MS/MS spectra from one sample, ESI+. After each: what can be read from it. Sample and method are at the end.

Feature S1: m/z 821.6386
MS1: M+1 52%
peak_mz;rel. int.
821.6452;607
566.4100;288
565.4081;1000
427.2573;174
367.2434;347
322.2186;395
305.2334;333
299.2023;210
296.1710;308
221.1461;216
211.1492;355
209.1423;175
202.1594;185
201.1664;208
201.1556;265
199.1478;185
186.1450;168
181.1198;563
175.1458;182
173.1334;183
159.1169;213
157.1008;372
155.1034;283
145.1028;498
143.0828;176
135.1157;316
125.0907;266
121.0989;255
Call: By mass alone: 173.1334 C13H17+, 159.1169 C12H15+, 157.1008 C12H13+. No confident formula. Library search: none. It comes off at 388 s. Energy setting: 20.

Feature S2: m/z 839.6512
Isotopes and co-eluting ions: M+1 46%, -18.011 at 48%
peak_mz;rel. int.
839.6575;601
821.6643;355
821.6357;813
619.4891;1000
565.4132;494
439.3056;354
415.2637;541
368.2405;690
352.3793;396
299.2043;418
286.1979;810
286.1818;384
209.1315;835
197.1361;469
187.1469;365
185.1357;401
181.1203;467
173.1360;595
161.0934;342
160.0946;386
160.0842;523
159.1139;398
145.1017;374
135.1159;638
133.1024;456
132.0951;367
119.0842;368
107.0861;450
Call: By mass alone: 145.1017 C11H13+, 133.1024 C10H13+, 107.0861 C8H11+. No confident formula. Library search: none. It comes off at 389 s. Energy setting: 20.

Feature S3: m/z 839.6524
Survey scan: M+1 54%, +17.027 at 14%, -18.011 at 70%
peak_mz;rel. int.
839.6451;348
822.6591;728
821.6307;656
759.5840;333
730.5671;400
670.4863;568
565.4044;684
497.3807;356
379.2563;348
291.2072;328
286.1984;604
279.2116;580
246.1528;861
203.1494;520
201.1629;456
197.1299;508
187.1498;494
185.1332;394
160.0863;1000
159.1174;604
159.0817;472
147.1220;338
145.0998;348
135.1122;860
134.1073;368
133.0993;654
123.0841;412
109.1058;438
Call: By mass alone: 159.1174 C12H15+, 135.1122 C5H15N2O2+. No confident formula. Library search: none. It comes off at 390 s. Energy setting: 20.

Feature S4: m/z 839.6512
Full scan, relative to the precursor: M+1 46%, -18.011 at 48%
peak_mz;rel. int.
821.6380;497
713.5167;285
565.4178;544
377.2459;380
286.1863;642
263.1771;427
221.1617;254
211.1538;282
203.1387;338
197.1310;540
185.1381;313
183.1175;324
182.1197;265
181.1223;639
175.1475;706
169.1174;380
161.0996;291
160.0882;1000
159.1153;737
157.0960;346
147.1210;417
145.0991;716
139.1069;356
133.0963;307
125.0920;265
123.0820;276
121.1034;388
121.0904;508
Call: By mass alone: 133.0963 C5H13N2O2+. No confident formula. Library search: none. It comes off at 389 s. Energy setting: 20.

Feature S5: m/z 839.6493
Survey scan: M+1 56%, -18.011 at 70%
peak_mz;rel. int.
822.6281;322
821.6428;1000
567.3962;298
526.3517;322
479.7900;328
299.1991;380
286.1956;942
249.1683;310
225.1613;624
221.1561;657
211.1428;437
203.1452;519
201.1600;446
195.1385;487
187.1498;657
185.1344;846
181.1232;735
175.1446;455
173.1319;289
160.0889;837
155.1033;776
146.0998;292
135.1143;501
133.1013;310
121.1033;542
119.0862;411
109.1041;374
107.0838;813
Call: Mass differences fit NH3 to 822.6281, H2O to 821.6428. By mass alone: 133.1013 C10H13+, 119.0862 C9H11+. No confident formula. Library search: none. It comes off at 388 s. Energy setting: 20.

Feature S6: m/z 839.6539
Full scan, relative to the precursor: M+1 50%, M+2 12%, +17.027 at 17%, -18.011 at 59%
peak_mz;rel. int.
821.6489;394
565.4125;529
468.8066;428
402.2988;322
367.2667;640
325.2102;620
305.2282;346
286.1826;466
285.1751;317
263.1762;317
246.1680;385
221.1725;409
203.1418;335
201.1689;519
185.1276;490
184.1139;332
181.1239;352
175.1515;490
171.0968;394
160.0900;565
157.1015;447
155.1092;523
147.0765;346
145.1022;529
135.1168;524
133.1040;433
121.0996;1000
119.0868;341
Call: Mass differences fit H2O to 821.6489. By mass alone: 157.1015 C12H13+, 145.1022 C11H13+, 135.1168 C10H15+, 119.0868 C9H11+. No confident formula. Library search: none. It comes off at 391 s. Energy setting: 20.

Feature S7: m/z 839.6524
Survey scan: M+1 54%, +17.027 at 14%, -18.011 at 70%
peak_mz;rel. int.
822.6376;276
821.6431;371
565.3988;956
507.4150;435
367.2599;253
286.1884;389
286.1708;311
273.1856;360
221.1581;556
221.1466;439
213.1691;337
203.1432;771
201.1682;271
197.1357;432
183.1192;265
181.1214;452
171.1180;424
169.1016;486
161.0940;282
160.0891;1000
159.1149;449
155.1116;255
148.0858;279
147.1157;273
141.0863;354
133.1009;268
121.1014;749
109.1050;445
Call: Mass differences fit H2O to 821.6431. By mass alone: 171.1180 C13H15+, 169.1016 C13H13+, 133.1009 C10H13+. No confident formula. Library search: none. It comes off at 389 s. Energy setting: 20.

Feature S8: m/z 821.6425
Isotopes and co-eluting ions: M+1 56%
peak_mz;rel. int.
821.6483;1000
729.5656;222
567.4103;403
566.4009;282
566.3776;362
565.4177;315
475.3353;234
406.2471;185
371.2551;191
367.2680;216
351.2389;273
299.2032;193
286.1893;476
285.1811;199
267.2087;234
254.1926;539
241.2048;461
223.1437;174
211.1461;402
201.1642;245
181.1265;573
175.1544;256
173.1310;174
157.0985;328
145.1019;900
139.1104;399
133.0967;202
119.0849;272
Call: By mass alone: 145.1019 C11H13+, 133.0967 C5H13N2O2+. No confident formula. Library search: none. It comes off at 388 s. Energy setting: 20.

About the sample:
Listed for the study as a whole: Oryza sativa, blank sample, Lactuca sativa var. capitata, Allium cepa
Instrument: Waters Xevo G2 Q-Tof
Run details: organism: Cucurbita maxima; tissue: fruit storage parenchyma(fruit flesh)
Project: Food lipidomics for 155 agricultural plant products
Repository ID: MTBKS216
